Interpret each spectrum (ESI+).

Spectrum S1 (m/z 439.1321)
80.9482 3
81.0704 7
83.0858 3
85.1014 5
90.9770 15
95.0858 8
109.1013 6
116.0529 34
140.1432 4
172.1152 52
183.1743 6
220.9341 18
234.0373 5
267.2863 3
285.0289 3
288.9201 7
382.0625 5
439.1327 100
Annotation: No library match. No formula scored well. Low-mass fragments fit 140.1432 C9H18N+, 109.1013 C8H13+, 95.0858 C7H11+, 85.1014 C6H13+, 83.0858 C6H11+, 81.0704 C6H9+. RT 2.6 min. Energy setting: 25.

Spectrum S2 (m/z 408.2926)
80.9483 39
81.0703 63 C6H9+
90.9770 25
93.0704 11 C7H9+
95.0859 41 C7H11+
107.0855 19 C8H11+
109.1014 34 C8H13+
119.0163 11 C4H7O2S+
121.1012 33 C9H13+
123.1167 23 C9H15+
135.1166 21 C10H15+
136.0425 100 C4H10NO2S+
137.1319 15 C10H17+
149.0229 11
149.1322 36 C11H17+
150.0259 8
163.1475 13 C12H19+
408.2945 12 precursor
Annotation: C24H42NO2S+; most likely C24H41NO2S as [M+H]+. No structure assigned. Class: Prenol lipids. A better scan would help confirm this. Confidence 0.90. RT 2.6 min. Energy setting: 25.
Structure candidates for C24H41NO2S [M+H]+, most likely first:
COC(=O)C(N)CSCC=C(C)CCC=C(C)CCC=C(C)CCC=C(C)C: 0.26
COC(=O)C(CS)NCC=C(C)CCC=C(C)CCC=C(C)CCC=C(C)C: 0.04
COC(=O)C(N)CSC(C=C(C)CCC=C(C)C)CC=C(C)CCC=C(C)C: 0.03
not listed: 0.67

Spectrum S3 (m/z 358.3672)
106.0869 1
340.3575 1 C22H46NO+ (H2O lost)
358.3671 100 precursor
Annotation: The ion is C22H48NO2+. Confidence 1.00. RT 2.6 min. Energy setting: 25.

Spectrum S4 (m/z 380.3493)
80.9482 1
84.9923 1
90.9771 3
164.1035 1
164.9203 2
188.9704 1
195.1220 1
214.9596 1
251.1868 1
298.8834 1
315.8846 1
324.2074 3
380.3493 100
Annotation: Best ion formula, uncertain: C22H47NNaO2+. This ion alone may not settle the call. RT 2.6 min. Energy setting: 25.

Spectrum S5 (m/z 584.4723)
87.0446 3
89.0601 88 C4H9O2+
90.9772 3
104.1073 4
131.0704 2
133.0858 100 C6H13O3+
177.1118 39 C8H17O4+
195.1214 2
221.1376 6 C10H21O5+
239.1492 3
283.1758 6 C12H27O7+
288.9213 3
327.2028 6
371.2269 62 C16H35O9+
525.2942 2
584.4714 3 precursor
Annotation: Tentatively CCCCCCCCCCCCCCOCCOCCOCCOCCOCCOCCOCCOCCO or a related isomer (C30H62O9, [M+NH4]+). Confidence 0.59. RT 2.5 min. Energy setting: 25.
Structure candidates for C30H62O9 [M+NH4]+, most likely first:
CCCCCCCCCCCCCCOCCOCCOCCOCCOCCOCCOCCOCCO: 0.59
not listed: 0.41

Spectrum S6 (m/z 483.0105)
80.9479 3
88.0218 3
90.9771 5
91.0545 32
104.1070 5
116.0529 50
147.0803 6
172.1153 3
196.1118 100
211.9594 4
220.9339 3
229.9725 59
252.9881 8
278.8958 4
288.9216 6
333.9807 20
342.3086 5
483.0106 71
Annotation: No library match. No formula scored well. Low-mass fragments fit 104.1070 C5H14NO+, 91.0545 C7H7+. RT 2.5 min. Energy setting: 25.

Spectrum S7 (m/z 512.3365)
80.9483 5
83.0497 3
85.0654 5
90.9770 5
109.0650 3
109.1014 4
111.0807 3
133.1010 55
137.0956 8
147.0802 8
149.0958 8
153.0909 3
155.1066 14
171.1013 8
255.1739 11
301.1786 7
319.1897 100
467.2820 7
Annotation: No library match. Candidate ion formulas, none certain: C31H46NO5+, score 0.82. If C31H46NO5+: main product ions: 319.1897 C19H27O4+, 255.1739 C18H23O+, 171.1013 C9H15O3+, 155.1066 C9H15O2+, 149.0958 C10H13O+, 147.0802 C10H11O+, 137.0956 C9H13O+, 133.1010 C10H13+, 109.1014 C8H13+, 85.0654 C5H9O+. RT 2.5 min. Energy setting: 25.

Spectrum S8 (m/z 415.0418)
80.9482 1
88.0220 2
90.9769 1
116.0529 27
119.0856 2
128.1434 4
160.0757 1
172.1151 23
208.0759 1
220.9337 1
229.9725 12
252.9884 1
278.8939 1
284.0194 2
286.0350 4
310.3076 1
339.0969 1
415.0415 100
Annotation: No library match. No formula scored well. Low-mass fragments fit 128.1434 C8H18N+, 119.0856 C9H11+. RT 2.6 min. Energy setting: 25.

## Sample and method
Species: Homo sapiens
MS platform: ABI Sciex 6600 TripleTOF
Run details: strain: PLC/PRF/5 (PLC) hepatocellular carcinoma cell line; material: Cultured cells; genotype: wild type; chromatography: HILIC; ACQUITY UPLC BEH Amide (100 x 2.1mm,1.7um)
Data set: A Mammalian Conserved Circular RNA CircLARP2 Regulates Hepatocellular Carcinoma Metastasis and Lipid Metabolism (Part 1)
